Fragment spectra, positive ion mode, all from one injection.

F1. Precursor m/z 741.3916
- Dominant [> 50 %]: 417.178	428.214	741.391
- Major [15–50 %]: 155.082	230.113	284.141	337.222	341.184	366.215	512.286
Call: Best ion formula, uncertain: C36H53N8O9+. A better scan would help confirm this. tR 228 s.
Ranked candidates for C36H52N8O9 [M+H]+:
CCC(C)C(NC(=O)C1CCCN1C(=O)CNC(=O)C1CCCN1C(=O)C(N)Cc1ccccc1)C(=O)N1CCCC1C(=O)NC(CC(N)=O)C(=O)O, p=0.20
other, p=0.80

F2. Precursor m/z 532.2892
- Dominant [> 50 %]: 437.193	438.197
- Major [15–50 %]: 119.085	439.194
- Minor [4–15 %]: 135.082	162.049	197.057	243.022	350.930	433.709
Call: By mass alone: 119.085 C9H11+. Formula: undetermined. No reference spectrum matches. tR 370 s.

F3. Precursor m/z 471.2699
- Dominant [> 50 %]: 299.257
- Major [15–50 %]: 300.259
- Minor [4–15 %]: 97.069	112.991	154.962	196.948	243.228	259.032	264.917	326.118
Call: Likely formula C21H43O9P ([M+H]+, ion C21H44O9P+). tR 378 s.

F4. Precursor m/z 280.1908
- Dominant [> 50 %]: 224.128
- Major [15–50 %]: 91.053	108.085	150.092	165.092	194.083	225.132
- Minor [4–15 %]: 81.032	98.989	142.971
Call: Neutral losses: C4H8 to 224.128. Likely formula C16H25NO3 ([M+H]+, ion C16H26NO3+). tR 408 s.

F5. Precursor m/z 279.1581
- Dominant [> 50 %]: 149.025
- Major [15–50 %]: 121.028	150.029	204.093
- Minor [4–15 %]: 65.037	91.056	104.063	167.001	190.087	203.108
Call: Assigned ions: 121.028 C7H5O2+, 65.037 C5H5+. Likely formula C16H22O4 ([M+H]+, ion C16H23O4+). Some main peaks are unassigned, so the spectrum may be mixed. tR 442 s.

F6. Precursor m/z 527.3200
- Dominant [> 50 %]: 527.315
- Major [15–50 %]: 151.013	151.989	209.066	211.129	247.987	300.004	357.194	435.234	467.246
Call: The ion is C26H48NaO9+. A better scan would help confirm this. Some main peaks are unassigned, so the spectrum may be mixed. tR 446 s.

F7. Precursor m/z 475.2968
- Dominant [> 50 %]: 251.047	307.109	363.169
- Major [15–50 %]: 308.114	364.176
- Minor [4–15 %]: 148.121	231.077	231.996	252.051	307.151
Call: Assigned ions: 363.169 C20H28O4P+, 307.109 C16H20O4P+, 231.077 C10H16O4P+. [M+H]+ of C28H43O4P; best candidate, uncertain: bis(2,4-ditert-butylphenyl) hydrogen phosphate, CC(C)(C)c1ccc(OP(=O)(O)Oc2ccc(C(C)(C)C)cc2C(C)(C)C)c(C(C)(C)C)c1. Class: Organic phosphoric acids and derivatives. tR 502 s.
Ranked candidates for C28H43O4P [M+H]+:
bis(2,4-ditert-butylphenyl) hydrogen phosphate, CC(C)(C)c1ccc(OP(=O)(O)Oc2ccc(C(C)(C)C)cc2C(C)(C)C)c(C(C)(C)C)c1, p=0.64
other, p=0.36

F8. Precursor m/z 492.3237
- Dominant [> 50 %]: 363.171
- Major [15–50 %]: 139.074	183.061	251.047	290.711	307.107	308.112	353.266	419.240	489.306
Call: Best ion formula, uncertain: C30H42N3O3+. A better scan would help confirm this. tR 505 s.

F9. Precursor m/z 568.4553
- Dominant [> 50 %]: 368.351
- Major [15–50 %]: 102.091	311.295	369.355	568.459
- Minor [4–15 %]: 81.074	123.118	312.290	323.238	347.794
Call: Likely formula C33H61NO6 ([M+H]+, ion C33H62NO6+). A better scan would help confirm this. tR 508 s.
Ranked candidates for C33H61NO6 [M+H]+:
CCCCCCCCCCCCCCCCCC(=O)OCCN1C(C)(C)CC(OC(=O)CCC(=O)O)CC1(C)C (in silico), p=0.15
other, p=0.85

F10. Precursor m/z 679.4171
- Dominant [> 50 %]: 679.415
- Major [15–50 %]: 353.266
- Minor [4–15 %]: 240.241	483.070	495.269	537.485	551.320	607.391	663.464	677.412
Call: Best ion formula, uncertain: C39H60NaO8+. This ion alone may not settle the call. tR 511 s.

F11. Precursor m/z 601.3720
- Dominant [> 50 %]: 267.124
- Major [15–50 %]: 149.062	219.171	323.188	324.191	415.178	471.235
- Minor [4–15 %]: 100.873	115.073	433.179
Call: Best ion formula, uncertain: C35H53O8+. A better scan would help confirm this. tR 512 s.

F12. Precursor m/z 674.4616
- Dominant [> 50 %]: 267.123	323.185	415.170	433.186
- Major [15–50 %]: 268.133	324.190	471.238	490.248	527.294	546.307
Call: The ion is C39H64NO8+. Class: Benzene and substituted derivatives. A better scan would help confirm this. tR 513 s.

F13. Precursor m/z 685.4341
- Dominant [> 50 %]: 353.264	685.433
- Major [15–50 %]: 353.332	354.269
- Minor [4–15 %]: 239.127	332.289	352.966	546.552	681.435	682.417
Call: The ion is C42H63NaO4P+. This ion alone may not settle the call. tR 514 s.

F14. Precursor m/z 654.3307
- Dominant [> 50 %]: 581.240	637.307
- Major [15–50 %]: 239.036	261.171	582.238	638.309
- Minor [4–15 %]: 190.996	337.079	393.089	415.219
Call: Best ion formula, uncertain: C33H54NO8P2+. The call may need more than this one scan. tR 522 s.

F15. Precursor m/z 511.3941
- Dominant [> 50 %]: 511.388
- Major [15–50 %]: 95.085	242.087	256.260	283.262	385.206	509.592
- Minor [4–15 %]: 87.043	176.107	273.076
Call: By mass alone: 95.085 C7H11+, 87.043 C4H7O2+. Formula: undetermined. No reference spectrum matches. tR 540 s.

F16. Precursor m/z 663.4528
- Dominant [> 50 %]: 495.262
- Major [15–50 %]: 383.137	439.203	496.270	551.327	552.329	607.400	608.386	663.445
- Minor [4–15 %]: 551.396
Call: [M+H]+ of C42H63O4P; best candidate, uncertain: Tris(2,4-di-tert-butylphenyl)phosphate, CC(C)(C)c1ccc(OP(=O)(Oc2ccc(C(C)(C)C)cc2C(C)(C)C)Oc2ccc(C(C)(C)C)cc2C(C)(C)C)c(C(C)(C)C)c1. Class: Organic phosphoric acids and derivatives. tR 546 s.
Ranked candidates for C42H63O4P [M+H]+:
Tris(2,4-di-tert-butylphenyl)phosphate, CC(C)(C)c1ccc(OP(=O)(Oc2ccc(C(C)(C)C)cc2C(C)(C)C)Oc2ccc(C(C)(C)C)cc2C(C)(C)C)c(C(C)(C)C)c1, p=0.60
tris(2,6-ditert-butylphenyl) phosphate, CC(C)(C)c1cccc(C(C)(C)C)c1OP(=O)(Oc1c(C(C)(C)C)cccc1C(C)(C)C)Oc1c(C(C)(C)C)cccc1C(C)(C)C, p=0.05
tris(2,5-ditert-butylphenyl) phosphate, CC(C)(C)c1ccc(C(C)(C)C)c(OP(=O)(Oc2cc(C(C)(C)C)ccc2C(C)(C)C)Oc2cc(C(C)(C)C)ccc2C(C)(C)C)c1, p=0.04
other, p=0.31

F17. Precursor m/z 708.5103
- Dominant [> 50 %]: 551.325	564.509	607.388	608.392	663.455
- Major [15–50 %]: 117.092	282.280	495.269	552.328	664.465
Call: Neutral losses: C2H7N to 663.455. By mass alone: 117.092 C6H13O2+. Formula: undetermined. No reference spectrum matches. tR 563 s.

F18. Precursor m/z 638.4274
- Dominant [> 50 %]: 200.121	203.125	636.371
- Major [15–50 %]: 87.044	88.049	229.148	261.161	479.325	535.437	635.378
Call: By mass alone: 87.044 C4H7O2+. Formula: undetermined. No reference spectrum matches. tR 566 s.

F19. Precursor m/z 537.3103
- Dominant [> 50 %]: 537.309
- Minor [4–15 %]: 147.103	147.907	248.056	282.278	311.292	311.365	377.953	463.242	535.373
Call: Best ion formula, uncertain: C31H47NaO4P+. This ion alone may not settle the call. tR 573 s.

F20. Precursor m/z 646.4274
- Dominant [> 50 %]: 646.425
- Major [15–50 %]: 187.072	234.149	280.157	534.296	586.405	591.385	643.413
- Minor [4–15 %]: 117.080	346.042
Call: Neutral losses: C2H4O2 to 586.405. Formula: undetermined. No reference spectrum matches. tR 576 s.

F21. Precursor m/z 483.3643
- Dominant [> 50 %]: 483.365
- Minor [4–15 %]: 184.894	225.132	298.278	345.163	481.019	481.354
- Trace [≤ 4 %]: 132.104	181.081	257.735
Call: Best ion formula, uncertain: C26H52NaO6+. This ion alone may not settle the call. tR 579 s.

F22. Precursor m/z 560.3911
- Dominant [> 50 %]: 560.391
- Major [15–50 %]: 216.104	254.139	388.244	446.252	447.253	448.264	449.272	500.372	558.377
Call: Likely formula C31H55NO6 ([M+Na]+, ion C31H55NNaO6+). A better scan would help confirm this. tR 580 s.

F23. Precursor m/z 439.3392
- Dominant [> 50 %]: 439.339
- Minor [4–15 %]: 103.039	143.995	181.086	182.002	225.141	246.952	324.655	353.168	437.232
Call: Best ion formula, uncertain: C24H48NaO5+. This ion alone may not settle the call. tR 582 s.

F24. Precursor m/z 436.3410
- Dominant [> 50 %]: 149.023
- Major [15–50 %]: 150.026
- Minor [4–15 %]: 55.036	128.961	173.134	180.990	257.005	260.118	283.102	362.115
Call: Best ion formula, uncertain: C26H46NO4+. tR 588 s.

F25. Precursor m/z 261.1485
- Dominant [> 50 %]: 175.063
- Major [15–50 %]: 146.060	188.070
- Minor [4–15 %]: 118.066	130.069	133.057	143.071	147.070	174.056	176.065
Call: Best ion formula, uncertain: C16H21O3+. Some main peaks are unassigned, so the spectrum may be mixed. tR 590 s.

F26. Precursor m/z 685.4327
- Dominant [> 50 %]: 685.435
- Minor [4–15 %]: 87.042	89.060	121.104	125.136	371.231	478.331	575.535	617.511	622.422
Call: Best ion formula, uncertain: C42H63NaO4P+. This ion alone may not settle the call. tR 600 s.

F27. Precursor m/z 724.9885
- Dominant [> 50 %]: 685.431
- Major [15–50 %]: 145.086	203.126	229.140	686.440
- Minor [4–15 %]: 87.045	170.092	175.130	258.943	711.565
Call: By mass alone: 87.045 C4H7O2+. Formula: undetermined. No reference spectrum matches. tR 601 s.

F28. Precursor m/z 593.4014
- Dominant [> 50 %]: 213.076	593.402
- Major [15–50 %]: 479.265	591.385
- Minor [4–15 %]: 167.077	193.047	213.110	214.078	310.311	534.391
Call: Best ion formula, uncertain: C32H58NaO8+. A better scan would help confirm this. tR 609 s.

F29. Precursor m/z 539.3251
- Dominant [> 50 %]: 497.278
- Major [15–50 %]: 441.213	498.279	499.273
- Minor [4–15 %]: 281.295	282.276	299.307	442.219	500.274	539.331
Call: Neutral losses: C3H6 to 497.278. Likely formula C31H49O4P ([M+Na]+, ion C31H49NaO4P+). Class: Organic phosphoric acids and derivatives. This ion alone may not settle the call. tR 623 s.

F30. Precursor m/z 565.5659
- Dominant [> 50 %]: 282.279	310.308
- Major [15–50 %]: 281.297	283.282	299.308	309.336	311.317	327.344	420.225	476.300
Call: Fragment formulas: 310.308 C20H40NO+, 282.279 C18H36NO+. Best ion formula, uncertain: C36H73N2O2+. tR 627 s.

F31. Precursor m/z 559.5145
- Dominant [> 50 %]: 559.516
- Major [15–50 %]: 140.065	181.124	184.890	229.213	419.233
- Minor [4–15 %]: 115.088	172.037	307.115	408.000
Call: Best ion formula, uncertain: C34H68N2NaO2+. This ion alone may not settle the call. Some main peaks are unassigned, so the spectrum may be mixed. tR 628 s.

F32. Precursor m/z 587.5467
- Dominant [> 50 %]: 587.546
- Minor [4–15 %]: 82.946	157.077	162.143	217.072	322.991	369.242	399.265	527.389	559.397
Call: The ion is C36H72N2NaO2+. This ion alone may not settle the call. tR 630 s.

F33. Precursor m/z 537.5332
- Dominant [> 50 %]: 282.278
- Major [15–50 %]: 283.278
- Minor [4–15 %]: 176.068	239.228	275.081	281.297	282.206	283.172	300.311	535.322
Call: Likely formula C34H68N2O2 ([M+H]+, ion C34H69N2O2+). A better scan would help confirm this. tR 631 s.
Ranked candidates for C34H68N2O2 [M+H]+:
N-[2-(hexadecanoylamino)ethyl]hexadecanamide, CCCCCCCCCCCCCCCC(=O)NCCNC(=O)CCCCCCCCCCCCCCC, p=0.21
2-hexyl-N-[2-(2-hexyldecanoylamino)ethyl]decanamide, CCCCCCCCC(CCCCCC)C(=O)NCCNC(=O)C(CCCCCC)CCCCCCCC, p=0.04
other, p=0.75

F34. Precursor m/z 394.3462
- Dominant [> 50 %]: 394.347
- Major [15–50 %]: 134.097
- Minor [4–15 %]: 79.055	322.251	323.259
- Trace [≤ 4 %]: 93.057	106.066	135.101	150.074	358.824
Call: Peaks explained: 322.251 C23H32N+, 134.097 C9H12N+, 106.066 C7H8N+, 79.055 C6H7+. Tentatively DODPA, CC(C)(C)CC(C)(C)c1ccc(Nc2ccc(C(C)(C)CC(C)(C)C)cc2)cc1 or a related isomer (C28H43N, [M+H]+). Class: Benzene and substituted derivatives. tR 635 s.
Ranked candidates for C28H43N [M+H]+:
DODPA, CC(C)(C)CC(C)(C)c1ccc(Nc2ccc(C(C)(C)CC(C)(C)C)cc2)cc1, p=0.43
CCC(C)CC(C)(C)c1ccc(Nc2ccc(C(C)(C)CC(C)(C)C)cc2)cc1, p=0.07
other, p=0.50

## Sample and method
Species named by the depositors: Homo sapiens
Instrument: maXis
Preparation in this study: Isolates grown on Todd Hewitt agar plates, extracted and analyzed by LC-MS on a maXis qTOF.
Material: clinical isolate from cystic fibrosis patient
Medium: Todd Hewitt agar
Dataset: CF Strains Todd Hewitt Agar
Keywords: Cystic fibrosis, bacterial isolates
